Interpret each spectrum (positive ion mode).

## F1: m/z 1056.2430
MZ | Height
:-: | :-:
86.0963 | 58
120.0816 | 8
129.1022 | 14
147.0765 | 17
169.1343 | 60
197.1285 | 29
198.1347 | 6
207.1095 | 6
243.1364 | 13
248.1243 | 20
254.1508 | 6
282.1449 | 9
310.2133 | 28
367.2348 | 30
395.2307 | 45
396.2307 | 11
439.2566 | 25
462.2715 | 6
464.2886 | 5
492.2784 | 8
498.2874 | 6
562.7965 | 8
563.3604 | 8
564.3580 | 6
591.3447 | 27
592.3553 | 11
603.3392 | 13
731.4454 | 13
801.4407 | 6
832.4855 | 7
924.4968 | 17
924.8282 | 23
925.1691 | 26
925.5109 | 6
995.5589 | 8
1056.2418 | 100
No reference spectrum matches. No formula scored well. Small ions: 147.0765 C5H11N2O3+, 129.1022 C6H13N2O+, 86.0963 C5H12N+. Possible markers: 86.0963 (leucine or isoleucine immonium). tR 361 s.

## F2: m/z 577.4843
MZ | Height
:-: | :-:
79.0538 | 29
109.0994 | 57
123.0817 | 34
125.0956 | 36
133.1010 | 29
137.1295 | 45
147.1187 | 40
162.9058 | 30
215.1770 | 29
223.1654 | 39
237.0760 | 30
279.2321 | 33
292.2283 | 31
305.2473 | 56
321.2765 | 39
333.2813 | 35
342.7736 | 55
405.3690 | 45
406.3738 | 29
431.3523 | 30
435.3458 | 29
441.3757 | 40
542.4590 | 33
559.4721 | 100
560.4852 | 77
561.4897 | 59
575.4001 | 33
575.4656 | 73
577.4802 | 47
Ion formula probably C36H65O5+. A better scan would help confirm this. tR 603 s.

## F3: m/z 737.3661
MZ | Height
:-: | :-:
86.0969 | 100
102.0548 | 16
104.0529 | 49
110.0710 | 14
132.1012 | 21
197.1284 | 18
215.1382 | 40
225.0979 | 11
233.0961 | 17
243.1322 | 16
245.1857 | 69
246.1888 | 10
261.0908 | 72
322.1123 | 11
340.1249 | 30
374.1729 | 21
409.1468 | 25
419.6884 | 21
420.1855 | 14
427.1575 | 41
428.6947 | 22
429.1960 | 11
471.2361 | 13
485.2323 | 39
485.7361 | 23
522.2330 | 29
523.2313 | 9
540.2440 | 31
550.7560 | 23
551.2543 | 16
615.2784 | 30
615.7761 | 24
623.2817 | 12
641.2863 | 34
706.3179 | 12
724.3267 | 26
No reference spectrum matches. No formula scored well. Small ions: 110.0710 C5H8N3+, 102.0548 C4H8NO2+, 86.0969 C5H12N+. Possible markers: 86.0969 (leucine or isoleucine immonium). tR 285 s.

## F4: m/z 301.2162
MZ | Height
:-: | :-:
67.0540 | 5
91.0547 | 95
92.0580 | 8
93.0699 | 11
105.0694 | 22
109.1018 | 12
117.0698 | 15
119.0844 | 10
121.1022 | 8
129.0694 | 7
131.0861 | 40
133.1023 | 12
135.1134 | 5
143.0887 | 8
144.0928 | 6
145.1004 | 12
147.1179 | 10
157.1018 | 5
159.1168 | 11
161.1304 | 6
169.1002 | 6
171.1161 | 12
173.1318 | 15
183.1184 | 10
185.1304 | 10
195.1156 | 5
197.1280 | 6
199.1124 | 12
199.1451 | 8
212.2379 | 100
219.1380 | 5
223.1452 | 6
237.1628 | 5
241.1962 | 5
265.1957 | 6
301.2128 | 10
Composition C20H29O2+; not identified further. tR 418 s.
Annotated peaks: 301.2128 C20H29O2+ precursor; 265.1957 C20H25+ (loss of 2 H2O); 237.1628 C18H21+ (loss of C2H8O2); 219.1380 C14H19O2+ (loss of C6H10); 199.1124 C14H15O+; 173.1318 C13H17+; 171.1161 C13H15+; 169.1002 C13H13+; 159.1168 C12H15+; 157.1018 C12H13+; 145.1004 C11H13+; 131.0861 C10H11+; 129.0694 C10H9+; 117.0698 C9H9+; 109.1018 C8H13+; 105.0694 C8H9+; 93.0699 C7H9+; 91.0547 C7H7+; 67.0540 C5H7+

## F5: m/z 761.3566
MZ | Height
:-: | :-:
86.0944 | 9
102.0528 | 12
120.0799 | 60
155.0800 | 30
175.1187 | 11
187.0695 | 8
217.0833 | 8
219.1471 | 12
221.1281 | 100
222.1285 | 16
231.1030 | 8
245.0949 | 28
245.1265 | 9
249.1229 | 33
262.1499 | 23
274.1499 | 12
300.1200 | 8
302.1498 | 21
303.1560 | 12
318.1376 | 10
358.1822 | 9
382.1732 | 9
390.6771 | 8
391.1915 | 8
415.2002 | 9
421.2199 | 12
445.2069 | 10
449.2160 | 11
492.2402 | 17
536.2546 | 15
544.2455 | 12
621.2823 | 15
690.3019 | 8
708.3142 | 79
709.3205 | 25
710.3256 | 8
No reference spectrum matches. No formula scored well. tR 289 s.

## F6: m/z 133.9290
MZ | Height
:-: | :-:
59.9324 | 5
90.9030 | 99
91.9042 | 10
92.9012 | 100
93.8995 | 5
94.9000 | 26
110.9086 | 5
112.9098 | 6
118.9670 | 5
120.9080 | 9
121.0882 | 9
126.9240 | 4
Likely inorganic or metal-containing ion. tR 794 s.

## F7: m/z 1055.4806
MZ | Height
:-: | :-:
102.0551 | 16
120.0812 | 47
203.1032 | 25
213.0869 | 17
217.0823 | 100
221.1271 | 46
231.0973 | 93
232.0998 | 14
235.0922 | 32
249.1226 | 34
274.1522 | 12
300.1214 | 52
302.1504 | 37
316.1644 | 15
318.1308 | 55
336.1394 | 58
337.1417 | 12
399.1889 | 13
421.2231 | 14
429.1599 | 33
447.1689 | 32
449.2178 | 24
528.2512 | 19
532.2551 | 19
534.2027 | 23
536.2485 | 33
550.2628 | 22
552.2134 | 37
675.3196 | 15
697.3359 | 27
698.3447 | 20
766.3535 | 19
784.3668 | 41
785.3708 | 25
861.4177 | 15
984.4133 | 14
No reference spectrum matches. No formula scored well. Small ions: 120.0812 C8H10N+, 102.0551 C4H8NO2+. Possible markers: 120.0812 (phenylalanine immonium). tR 313 s.

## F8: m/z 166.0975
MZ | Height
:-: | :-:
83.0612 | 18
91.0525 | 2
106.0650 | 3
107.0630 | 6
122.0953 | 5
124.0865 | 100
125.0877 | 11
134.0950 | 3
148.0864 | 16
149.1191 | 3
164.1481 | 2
Ion C8H12N3O+, likely [M+H]+ of C8H11N3O; structure open. A better scan would help confirm this. tR 788 s.
Annotated peaks: 148.0864 C8H10N3+ (loss of H2O); 124.0865 C6H10N3+ (loss of C2H2O); 83.0612 C4H7N2+ (loss of C4H5NO)

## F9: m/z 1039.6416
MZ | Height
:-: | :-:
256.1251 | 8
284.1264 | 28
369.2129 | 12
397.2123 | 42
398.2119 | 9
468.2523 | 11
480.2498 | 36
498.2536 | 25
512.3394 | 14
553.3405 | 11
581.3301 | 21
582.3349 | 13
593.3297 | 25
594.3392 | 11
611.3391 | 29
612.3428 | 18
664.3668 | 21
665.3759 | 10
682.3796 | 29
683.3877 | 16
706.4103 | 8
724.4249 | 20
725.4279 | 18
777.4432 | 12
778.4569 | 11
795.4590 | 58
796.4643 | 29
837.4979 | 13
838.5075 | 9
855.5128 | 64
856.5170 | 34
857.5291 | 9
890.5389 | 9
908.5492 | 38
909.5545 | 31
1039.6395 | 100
Ion formula probably C49H87N10O14+. tR 293 s.
Annotated peaks: 1039.6395 C49H87N10O14+ precursor; 682.3796 C35H56NO12+; 256.1251 C6H18N5O6+

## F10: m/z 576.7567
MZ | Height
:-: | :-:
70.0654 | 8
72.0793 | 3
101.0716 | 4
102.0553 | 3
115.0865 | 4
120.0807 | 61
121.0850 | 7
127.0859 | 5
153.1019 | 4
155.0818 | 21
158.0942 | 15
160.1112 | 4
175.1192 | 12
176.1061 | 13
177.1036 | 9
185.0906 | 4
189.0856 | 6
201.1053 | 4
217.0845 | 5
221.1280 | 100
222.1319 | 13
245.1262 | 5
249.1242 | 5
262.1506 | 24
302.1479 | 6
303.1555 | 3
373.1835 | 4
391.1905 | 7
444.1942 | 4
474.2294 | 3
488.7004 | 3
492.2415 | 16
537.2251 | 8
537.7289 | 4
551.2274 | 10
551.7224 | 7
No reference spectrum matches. No formula scored well. Small ions: 155.0818 C7H11N2O2+, 120.0807 C8H10N+, 70.0654 C4H8N+. Possible markers: 120.0807 (phenylalanine immonium). tR 306 s.

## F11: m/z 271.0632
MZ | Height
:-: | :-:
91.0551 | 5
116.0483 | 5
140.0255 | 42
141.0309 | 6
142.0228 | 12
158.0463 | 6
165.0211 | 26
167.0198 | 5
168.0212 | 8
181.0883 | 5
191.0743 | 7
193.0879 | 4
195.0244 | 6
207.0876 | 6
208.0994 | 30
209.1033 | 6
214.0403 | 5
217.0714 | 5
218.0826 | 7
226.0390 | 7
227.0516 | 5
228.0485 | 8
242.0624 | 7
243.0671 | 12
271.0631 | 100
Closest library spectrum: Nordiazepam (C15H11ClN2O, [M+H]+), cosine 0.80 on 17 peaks; too weak to name it. Candidate ion formulas, none certain: C15H12ClN2O+ (score 0.21, explains 36%). Mass differences fit CO to 243.0671. tR 308 s.

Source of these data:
Source: Homo sapiens
Instrument: maXis
This injection: material: blood plasma; method: C18 reverse phase, positive ESI, Bruker maXis Impact HD; clinical group: depression; extract: ethanol-water (9:1)
Title: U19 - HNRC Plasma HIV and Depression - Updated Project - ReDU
Tags: HNRC, Plasma, HIV, Depression
Accession: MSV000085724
